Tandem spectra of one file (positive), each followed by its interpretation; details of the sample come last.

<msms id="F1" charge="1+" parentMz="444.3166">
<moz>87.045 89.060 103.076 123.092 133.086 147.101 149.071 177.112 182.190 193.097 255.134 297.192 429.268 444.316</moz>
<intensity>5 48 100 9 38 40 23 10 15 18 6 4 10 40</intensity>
<annotation>"C4H7O2+" "C4H9O2+" "C5H11O2+" "" "" "C7H15O3+" "" "C8H17O4+" "C12H24N+" "" "" "C13H29O7+" "" "C20H46NO9+ (precursor)"</annotation>
</msms>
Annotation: Ion formula probably C20H46NO9+. (p = 0.65). RT 2.8 min.

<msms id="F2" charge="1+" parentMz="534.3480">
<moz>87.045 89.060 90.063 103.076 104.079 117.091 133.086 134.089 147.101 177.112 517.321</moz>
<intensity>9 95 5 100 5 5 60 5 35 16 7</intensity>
<annotation>"C4H7O2+" "C4H9O2+" "" "C5H11O2+ (*CCOCCOC)" "" "C6H13O2+" "" "" "C7H15O3+ (*CCOCCOCCOC)" "C8H17O4+" "C23H49O12+ (NH3 lost)"</annotation>
</msms>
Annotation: Likely COCCOCCOCCOCCOCCOCCOCCOCCOCCOCCOCCO (C23H48O12, [M+NH4]+). Likely class: Organooxygen compounds. (p = 0.77). RT 2.8 min.
Structure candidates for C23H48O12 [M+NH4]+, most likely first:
  COCCOCCOCCOCCOCCOCCOCCOCCOCCOCCOCCO: 0.77
  not listed: 0.23

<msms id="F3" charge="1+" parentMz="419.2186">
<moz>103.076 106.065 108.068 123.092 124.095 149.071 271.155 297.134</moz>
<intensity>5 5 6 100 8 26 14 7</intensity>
<annotation>"C5H11O2+" "C7H8N+" "" "C7H11N2+" "" "C8H9N2O+" "C15H19N4O+" "C16H17N4O2+"</annotation>
</msms>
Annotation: Tentatively Cc1ccc(NC(=O)NC(C)c2ccccn2)cc1NC(=O)NC(C)c1ccccn1 or a related isomer (C23H26N6O2, [M+H]+). Likely class: Benzene and substituted derivatives. (p = 0.51). RT 2.7 min.

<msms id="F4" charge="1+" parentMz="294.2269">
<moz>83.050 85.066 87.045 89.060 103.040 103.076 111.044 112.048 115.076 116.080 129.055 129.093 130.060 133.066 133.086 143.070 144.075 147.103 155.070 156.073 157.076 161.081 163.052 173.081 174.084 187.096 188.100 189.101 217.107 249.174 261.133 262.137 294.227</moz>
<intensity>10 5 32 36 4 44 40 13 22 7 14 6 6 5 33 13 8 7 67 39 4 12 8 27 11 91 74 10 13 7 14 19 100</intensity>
<annotation>"C5H7O+" "C5H9O+" "C4H7O2+" "C4H9O2+" "C4H7O3+" "C5H11O2+" "C6H7O2+" "" "C6H11O2+" "" "C6H9O3+" "C7H13O2+" "" "C9H9O+" "" "C7H11O3+" "" "C7H15O3+" "" "" "" "C7H13O4+" "" "" "" "" "" "" "" "C12H25O5+ (C2H7N lost)" "" "" "C14H32NO5+ (precursor)"</annotation>
</msms>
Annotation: C14H32NO5+; most likely C14H28O5 as [M+NH4]+. No structure assigned. A better scan would help confirm this. (p = 0.71). RT 2.8 min.

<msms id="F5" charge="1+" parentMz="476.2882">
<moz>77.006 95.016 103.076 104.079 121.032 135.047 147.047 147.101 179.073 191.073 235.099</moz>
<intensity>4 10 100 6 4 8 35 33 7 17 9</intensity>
<annotation>"C2H5OS+" "C2H7O2S+" "C5H11O2+" "" "C4H9O2S+" "C5H11O2S+" "C6H11O2S+" "C7H15O3+" "C7H15O3S+" "" ""</annotation>
</msms>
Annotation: Ion formula probably C20H46NO9S+. (p = 0.69). RT 2.8 min.

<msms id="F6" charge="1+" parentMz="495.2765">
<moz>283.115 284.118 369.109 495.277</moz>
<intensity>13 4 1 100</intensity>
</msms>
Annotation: Ion formula C21H44NaO11+; adduct and structure open. This ion alone may not settle the call. RT 2.7 min.

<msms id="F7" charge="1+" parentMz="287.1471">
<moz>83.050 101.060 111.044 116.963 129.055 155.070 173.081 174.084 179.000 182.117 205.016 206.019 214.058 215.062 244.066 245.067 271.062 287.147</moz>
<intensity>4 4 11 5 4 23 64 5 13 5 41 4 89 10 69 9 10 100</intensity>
<annotation>"C5H7O+" "C5H9O2+" "C6H7O2+" "" "" "" "" "" "" "" "" "" "C9H9N3NaO2+ (C4H11N lost)" "" "" "" "" "C13H20N4NaO2+ (precursor)"</annotation>
</msms>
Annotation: Ion formula probably C13H20N4NaO2+. This ion alone may not settle the call. (p = 0.73). RT 2.7 min.

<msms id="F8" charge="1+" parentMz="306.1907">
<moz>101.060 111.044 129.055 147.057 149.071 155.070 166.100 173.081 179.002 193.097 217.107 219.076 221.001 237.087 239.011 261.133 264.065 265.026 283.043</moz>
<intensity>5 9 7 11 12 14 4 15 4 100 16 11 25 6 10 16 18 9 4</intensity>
<annotation>"C5H9O2+" "C6H7O2+" "C6H9O3+" "" "" "" "" "" "" "" "C10H17O5+ (C4H11NO lost)" "" "" "" "" "C12H21O6+ (C2H7N lost)" "" "" ""</annotation>
</msms>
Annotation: Ion formula probably C14H28NO6+. A better scan would help confirm this. (p = 0.67). RT 2.8 min.

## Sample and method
Species: Homo sapiens
Mass spectrometer: Q Exactive
Study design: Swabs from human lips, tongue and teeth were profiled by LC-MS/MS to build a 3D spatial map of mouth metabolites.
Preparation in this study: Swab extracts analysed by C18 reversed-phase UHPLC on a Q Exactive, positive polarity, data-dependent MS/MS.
Method: C18 RP-UHPLC, Q Exactive, positive mode
Material: mouth swab
Title: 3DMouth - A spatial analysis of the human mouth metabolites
